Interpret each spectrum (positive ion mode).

{"spectrum": 1, "precursorMz": 538.3895, "mz_array": [88.113, 207.033, 223.064, 281.053, 283.046, 297.083, 299.059, 366.359, 397.368, 415.047, 418.291, 460.216, 503.436, 520.374, 521.118, 521.139, 521.527, 538.387], "intensity_array": [4, 5, 17, 15, 3, 2, 3, 2, 71, 3, 3, 3, 2, 9, 11, 5, 4, 100], "annotation": ["C5H14N+", "", "", "", "", "", "", "", "C25H49O3+", "", "", "", "", "C27H55NO6P+ (H2O lost)", "", "", "", "C27H57NO7P+ (precursor)"]}
Call: A weak lead: LPE 22:0, C27H56NO7P, [M+H]+. It comes off at 4.2 min.

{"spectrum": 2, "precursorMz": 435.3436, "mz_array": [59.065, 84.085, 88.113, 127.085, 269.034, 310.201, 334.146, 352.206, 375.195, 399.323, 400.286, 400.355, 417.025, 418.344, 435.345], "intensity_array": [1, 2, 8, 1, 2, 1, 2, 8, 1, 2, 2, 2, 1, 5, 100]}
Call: Ion formula probably C25H48NaO4+. Another ion of the same compound would help confirm this. It comes off at 4.2 min.

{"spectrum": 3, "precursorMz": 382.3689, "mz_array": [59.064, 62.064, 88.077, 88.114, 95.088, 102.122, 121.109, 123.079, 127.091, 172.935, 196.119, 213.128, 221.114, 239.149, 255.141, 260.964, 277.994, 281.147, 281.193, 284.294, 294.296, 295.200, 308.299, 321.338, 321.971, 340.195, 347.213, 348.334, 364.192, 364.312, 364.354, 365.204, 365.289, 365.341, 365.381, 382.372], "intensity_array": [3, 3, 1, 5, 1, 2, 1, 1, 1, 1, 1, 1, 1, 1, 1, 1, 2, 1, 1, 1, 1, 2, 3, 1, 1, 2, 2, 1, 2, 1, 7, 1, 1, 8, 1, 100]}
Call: Ion formula probably C24H48NO2+. It comes off at 4.3 min.

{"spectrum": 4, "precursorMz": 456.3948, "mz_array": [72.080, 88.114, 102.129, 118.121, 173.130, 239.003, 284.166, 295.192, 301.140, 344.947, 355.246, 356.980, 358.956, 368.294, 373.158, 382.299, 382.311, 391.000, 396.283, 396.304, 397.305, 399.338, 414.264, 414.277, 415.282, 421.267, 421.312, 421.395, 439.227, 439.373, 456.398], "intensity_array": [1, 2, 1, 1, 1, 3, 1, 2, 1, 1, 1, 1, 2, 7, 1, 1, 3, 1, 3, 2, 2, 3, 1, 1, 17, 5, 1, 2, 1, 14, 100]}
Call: Ion formula probably C29H50N3O+. A better scan would help confirm this. It comes off at 4.4 min.

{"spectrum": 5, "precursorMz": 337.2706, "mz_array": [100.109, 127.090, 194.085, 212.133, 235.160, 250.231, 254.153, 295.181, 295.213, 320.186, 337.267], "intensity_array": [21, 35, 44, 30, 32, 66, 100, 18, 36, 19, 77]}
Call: Ion formula probably C21H37O3+. A better scan would help confirm this. It comes off at 4.5 min.

{"spectrum": 6, "precursorMz": 437.4474, "mz_array": [83.087, 88.114, 100.113, 149.023, 150.029, 168.037, 256.958, 376.277, 377.292, 392.288, 437.446], "intensity_array": [7, 8, 100, 16, 7, 4, 3, 5, 17, 22, 88], "annotation": ["", "", "C6H14N+", "", "", "", "", "", "", "", "C28H57N2O+ (precursor)"]}
Call: Ion formula probably C28H57N2O+. A better scan would help confirm this. It comes off at 4.5 min.

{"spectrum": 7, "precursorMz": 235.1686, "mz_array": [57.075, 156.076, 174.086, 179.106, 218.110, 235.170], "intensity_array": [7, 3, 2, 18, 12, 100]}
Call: C15H23O2+; most likely C15H22O2 as [M+H]+. No structure assigned. It comes off at 4.7 min.

{"spectrum": 8, "precursorMz": 775.6310, "mz_array": [184.073, 339.281, 481.451, 493.355, 595.584, 660.600, 678.467, 678.574, 715.412, 715.450, 757.568, 757.636, 758.493, 775.632], "intensity_array": [21, 1, 2, 1, 1, 3, 1, 2, 2, 2, 4, 1, 1, 100], "annotation": ["C5H15NO4P+", "", "", "", "C42H75O+", "", "", "C42H79O4P+•", "", "", "", "", "", "C43H88N2O7P+ (precursor)"]}
Call: A weak lead: SM 38:1;O3, C43H87N2O7P, [M+H]+. It comes off at 4.9 min.

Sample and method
Organism: Mus musculus
Sample: material: sciatic nerve; enos background: +/+; genotype: db/m; health: control
Title: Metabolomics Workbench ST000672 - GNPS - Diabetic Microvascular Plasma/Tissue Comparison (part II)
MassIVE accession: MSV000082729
